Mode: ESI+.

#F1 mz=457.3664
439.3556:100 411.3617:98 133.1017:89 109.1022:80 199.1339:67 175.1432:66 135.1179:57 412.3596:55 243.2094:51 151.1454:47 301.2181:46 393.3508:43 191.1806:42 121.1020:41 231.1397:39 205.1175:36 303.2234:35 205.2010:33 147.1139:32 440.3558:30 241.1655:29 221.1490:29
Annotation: The ion is C30H49O3+. It comes off at 9.5 min.

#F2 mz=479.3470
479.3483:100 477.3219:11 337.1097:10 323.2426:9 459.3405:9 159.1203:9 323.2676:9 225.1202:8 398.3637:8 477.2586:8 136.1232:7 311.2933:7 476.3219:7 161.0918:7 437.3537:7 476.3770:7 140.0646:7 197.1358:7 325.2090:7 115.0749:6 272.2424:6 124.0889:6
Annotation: The ion is C30H48NaO3+. Another ion of the same compound would help confirm this. It comes off at 9.5 min.

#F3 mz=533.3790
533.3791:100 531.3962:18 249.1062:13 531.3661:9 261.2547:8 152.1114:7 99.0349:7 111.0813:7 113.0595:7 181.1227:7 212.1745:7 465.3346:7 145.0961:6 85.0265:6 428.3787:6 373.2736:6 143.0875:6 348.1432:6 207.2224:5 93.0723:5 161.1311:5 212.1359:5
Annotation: Ion formula probably C30H54NaO6+. This scan alone may not settle the call. It comes off at 9.9 min.

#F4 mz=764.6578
283.2615:100[C18H35O2+] 337.1035:25 284.2658:17 764.6594:10[C43H90NO9+ (precursor)] 338.1059:7 481.3163:6 762.5081:5 762.5964:5 309.2352:5 761.5935:4 260.2344:4 521.3981:4 149.0929:4 233.1734:4 337.0614:3 761.4875:3 447.2298:3 240.1330:3 249.1288:3 263.1644:3 278.1357:3 747.6497:3
Annotation: Ion formula probably C43H90NO9+. This scan alone may not settle the call. It comes off at 10.1 min.
Ranked candidates for C43H86O9 [M+NH4]+: CCCCCCCCCCCCCCCC(=O)OCCOCCOCCOCCOCCOCCOCCOCCCCCCCCCCCCC: 0.34; other: 0.66

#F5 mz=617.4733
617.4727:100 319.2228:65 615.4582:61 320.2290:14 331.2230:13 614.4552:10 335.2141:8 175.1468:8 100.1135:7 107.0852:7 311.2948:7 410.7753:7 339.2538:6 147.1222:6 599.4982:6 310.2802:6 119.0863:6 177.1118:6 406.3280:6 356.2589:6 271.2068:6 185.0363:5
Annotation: Ion formula probably C36H66NaO6+. It comes off at 9.9 min.

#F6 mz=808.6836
283.2619:100[C18H35O2+] 808.6934:22[C45H94NO10+ (precursor)] 284.2666:21 175.1314:20[C9H19O3+] 233.1756:13[C15H23NO+•] 365.1373:12 157.1236:11 115.0791:9 137.1010:9 563.3784:8 491.2751:8 331.2144:8 310.2434:8 366.1454:8 101.0943:7 133.0840:7 465.3472:7 176.1425:7[C12H18N+] 407.2953:7[C28H39O2+] 523.3813:7[C27H55O9+] 447.3102:7 117.0899:7[C6H13O2+]
Annotation: [M+NH4]+ of C45H90O10; a weak lead is CCCCCCCCCCCCCCCC(=O)OCCOCCOCCOCCOCCOCCOCCOCCOCCCCCCCCCCCCC or something close to it. This scan alone may not settle the call. It comes off at 9.9 min.
Ranked candidates for C45H90O10 [M+NH4]+: CCCCCCCCCCCCCCCC(=O)OCCOCCOCCOCCOCCOCCOCCOCCOCCCCCCCCCCCCC: 0.57; other: 0.43

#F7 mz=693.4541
693.4509:100[C37H66NaO10+ (precursor)] 505.3466:18[C28H50NaO6+] 691.4687:10 211.0930:6[C9H16NaO4+] 483.3706:6 506.3576:6 437.2103:5 337.1050:4 227.1245:4[C10H20NaO4+] 484.3757:3 690.4855:3 233.1721:3 189.1099:3 438.2220:3[C21H35NaO8+•] 309.2803:2 197.1533:2[C12H21O2+] 482.3580:2 437.3144:2 228.1255:2 485.3788:2[C26H54NaO6+] 379.3722:2 633.3806:2
Annotation: Ion formula probably C37H66NaO10+. It comes off at 9.6 min.

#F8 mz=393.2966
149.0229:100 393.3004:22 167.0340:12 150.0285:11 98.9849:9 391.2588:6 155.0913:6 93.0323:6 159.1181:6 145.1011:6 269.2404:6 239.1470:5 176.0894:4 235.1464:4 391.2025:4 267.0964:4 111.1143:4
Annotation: The ion is C22H42NaO4+. This scan alone may not settle the call. It comes off at 9.7 min.

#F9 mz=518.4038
313.2739:100[C19H37O3+] 245.1352:84 227.1281:63[C12H19O4+] 189.1119:43[C9H17O4+] 125.0937:34 483.3750:29 228.1302:25 309.2792:21[C20H37O2+] 314.2715:20 97.1006:20[C7H13+] 516.3674:14 245.0996:13 95.0881:12 123.1157:11[C9H15+] 484.3651:11 81.0726:9 135.0793:9[C9H11O+] 246.1461:9 133.1018:9 515.3815:9 338.1122:8 243.1296:8
Annotation: Ion formula probably C28H56NO7+. This scan alone may not settle the call. It comes off at 9.0 min.

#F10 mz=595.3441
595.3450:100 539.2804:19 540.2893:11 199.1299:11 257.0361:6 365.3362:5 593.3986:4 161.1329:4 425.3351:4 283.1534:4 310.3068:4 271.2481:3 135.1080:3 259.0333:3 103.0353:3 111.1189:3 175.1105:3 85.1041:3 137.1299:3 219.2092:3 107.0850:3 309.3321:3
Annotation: Mass differences fit C4H8 to 539.2804. Small ions: 107.0850 C8H11+. It comes off at 9.1 min.

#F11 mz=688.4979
227.1269:100[C12H19O4+] 483.3672:70[C28H51O6+] 397.2193:52 415.2316:45[C21H35O8+] 125.0968:29 189.1116:28[C9H17O4+] 653.4605:28[C37H65O9+ (H2O + NH3 lost)] 685.5308:16 171.1015:16[C9H15O3+] 227.1597:15 685.4331:15 484.3658:13 337.1045:13 416.2469:11[C17H38NO10+] 398.2309:9 654.4633:9 431.3221:9 686.5587:9 153.0954:8 167.1095:8 257.2474:8[C16H33O2+] 435.2193:8[C20H35O10+]
Annotation: Ion formula probably C37H70NO10+. It comes off at 9.6 min.

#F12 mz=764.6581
283.2629:100[C18H35O2+] 337.1019:28 365.1342:21 764.6599:20[C43H90NO9+ (precursor)] 284.2651:18 309.2386:16 141.0951:12 177.1108:12 367.2177:11 451.3639:9[C24H51O7+] 338.1112:9 761.5238:9 761.5859:9 239.1452:7 423.2640:7 366.1483:6 447.3174:6 168.0371:5 195.1316:5 410.1117:5 265.1823:5 117.0927:5
Annotation: Ion formula probably C43H90NO9+. This scan alone may not settle the call. It comes off at 10.0 min.
Ranked candidates for C43H86O9 [M+NH4]+: CCCCCCCCCCCCCCCC(=O)OCCOCCOCCOCCOCCOCCOCCOCCCCCCCCCCCCC: 0.34; other: 0.66

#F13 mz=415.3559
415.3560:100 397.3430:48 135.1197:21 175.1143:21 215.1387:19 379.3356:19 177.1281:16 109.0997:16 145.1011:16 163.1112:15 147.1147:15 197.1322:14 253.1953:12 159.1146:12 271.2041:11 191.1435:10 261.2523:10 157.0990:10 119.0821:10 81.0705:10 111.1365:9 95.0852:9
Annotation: The ion is C28H47O2+. It comes off at 9.8 min.

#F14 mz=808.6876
283.2612:100[C18H35O2+] 233.1759:21[C15H23NO+•] 117.0908:21[C6H13O2+] 808.6863:20[C45H94NO10+ (precursor)] 175.1315:19[C9H19O3+] 284.2648:18 195.1492:11 133.0859:9 465.3401:9[C24H49O8+] 447.2873:9 309.2438:9 157.1200:8 215.1643:8[C12H23O3+] 491.3614:8 806.5748:7 137.1023:7 563.3837:7 177.1169:7 262.1972:7 115.0770:7 365.1361:7 675.5043:6
Annotation: Ion formula probably C45H94NO10+. This scan alone may not settle the call. It comes off at 9.9 min.

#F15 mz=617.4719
617.4750:100[C36H66NaO6+ (precursor)] 615.4616:54 319.2239:50[C18H32NaO3+] 320.2324:12 409.3372:12 229.1911:10 599.4627:10[C36H64NaO5+ (H2O lost)] 309.2732:9 175.1444:9 241.1742:8 311.2847:8 407.3649:8 317.1835:8 614.4553:8 279.2299:7 160.1208:7 321.2280:7 133.1008:7[C10H13+] 261.1445:7[C14H22NaO3+] 335.1806:6[C17H28NaO5+] 209.0781:6[C9H14NaO4+] 203.1778:6[C15H23+]
Annotation: Ion formula probably C36H66NaO6+. This scan alone may not settle the call. It comes off at 9.8 min.

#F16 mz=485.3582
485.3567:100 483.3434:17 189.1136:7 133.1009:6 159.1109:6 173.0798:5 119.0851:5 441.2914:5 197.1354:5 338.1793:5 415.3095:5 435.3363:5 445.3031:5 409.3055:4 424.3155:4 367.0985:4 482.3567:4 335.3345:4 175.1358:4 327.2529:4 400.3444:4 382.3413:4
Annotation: Small ions: 133.1009 C10H13+, 119.0851 C9H11+. It comes off at 9.2 min.

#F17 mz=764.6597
283.2622:100[C18H35O2+] 284.2673:14 337.1013:14 338.1094:10 309.2371:8 283.1750:7[C12H27O7+] 762.5934:6 761.5790:5 365.1390:5 133.0872:4 353.2690:4 144.1039:4 221.1381:4 263.1667:3 125.1314:3 284.3333:3 761.4566:3 401.2354:3 141.0917:3 450.3505:3 415.3321:3 167.1063:3
Annotation: Ion formula probably C43H90NO9+. This scan alone may not settle the call. It comes off at 10.0 min.
Ranked candidates for C43H86O9 [M+NH4]+: CCCCCCCCCCCCCCCC(=O)OCCOCCOCCOCCOCCOCCOCCOCCCCCCCCCCCCC: 0.34; other: 0.66

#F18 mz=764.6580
283.2618:100[C18H35O2+] 764.6596:13[C43H90NO9+ (precursor)] 284.2654:12 337.0994:12 177.1122:6 761.5548:6 365.1372:6 309.2359:4 506.3114:4 584.4798:3 365.1111:3 325.1982:3 411.3745:3
Annotation: Ion formula probably C43H90NO9+. This scan alone may not settle the call. It comes off at 10.0 min.
Ranked candidates for C43H86O9 [M+NH4]+: CCCCCCCCCCCCCCCC(=O)OCCOCCOCCOCCOCCOCCOCCOCCCCCCCCCCCCC: 0.34; other: 0.66

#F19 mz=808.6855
283.2628:100[C18H35O2+] 175.1328:53[C9H19O3+] 115.0748:35[C6H11O2+] 117.0901:33[C6H13O2+] 284.2671:31 233.1752:27[C12H25O4+] 808.6858:24[C45H94NO10+ (precursor)] 621.4185:20 291.2194:17[C18H29NO2+•] 227.1962:17 447.2891:17 337.1013:17 251.1832:15 309.2403:15[C19H33O3+] 425.3087:14[C21H45O8+] 679.4544:14 157.1219:14[C9H17O2+] 365.1333:13 806.5634:12 159.1383:12[C9H19O2+] 349.2658:11 505.3316:10
Annotation: [M+NH4]+ of C45H90O10; a weak lead is CCCCCCCCCCCCCCCC(=O)OCCOCCOCCOCCOCCOCCOCCOCCOCCCCCCCCCCCCC or something close to it. This scan alone may not settle the call. It comes off at 9.9 min.
Ranked candidates for C45H90O10 [M+NH4]+: CCCCCCCCCCCCCCCC(=O)OCCOCCOCCOCCOCCOCCOCCOCCOCCCCCCCCCCCCC: 0.52; other: 0.48

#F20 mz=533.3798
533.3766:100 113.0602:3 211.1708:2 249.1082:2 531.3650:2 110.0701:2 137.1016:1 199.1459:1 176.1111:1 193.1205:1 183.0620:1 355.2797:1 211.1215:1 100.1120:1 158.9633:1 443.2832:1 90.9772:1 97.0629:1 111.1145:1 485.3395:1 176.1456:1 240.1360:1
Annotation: Ion formula probably C30H54NaO6+. This scan alone may not settle the call. It comes off at 10.0 min.

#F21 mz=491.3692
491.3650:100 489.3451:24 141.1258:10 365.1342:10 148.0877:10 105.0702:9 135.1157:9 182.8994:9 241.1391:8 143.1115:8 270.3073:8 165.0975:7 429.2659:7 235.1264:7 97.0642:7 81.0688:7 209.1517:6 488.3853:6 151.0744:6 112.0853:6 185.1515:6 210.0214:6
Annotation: Small ions: 135.1157 C10H15+, 105.0702 C8H9+, 81.0688 C6H9+. It comes off at 10.0 min.

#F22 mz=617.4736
617.4749:100[C36H66NaO6+ (precursor)] 319.2234:64[C18H32NaO3+] 615.4569:50 321.2403:9 320.2259:8 335.1808:8[C17H28NaO5+] 333.1681:6 614.4665:6 309.2798:5 299.2599:5 583.4070:4 335.2246:4 411.4006:4 105.0716:4 262.2518:4 147.1173:4[C11H15+] 395.3641:4 211.0959:4[C11H15O4+] 173.1034:4 137.1359:3 109.1089:3 599.4690:3
Annotation: Ion formula probably C36H66NaO6+. It comes off at 9.9 min.

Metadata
Sample origin: Homo sapiens
Mass spectrometer: maXis
Study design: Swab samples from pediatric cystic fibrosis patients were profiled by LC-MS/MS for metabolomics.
Clinical group: pediatric cystic fibrosis
Method: maXis LC-MS/MS
Dataset: Pediatric CF samples
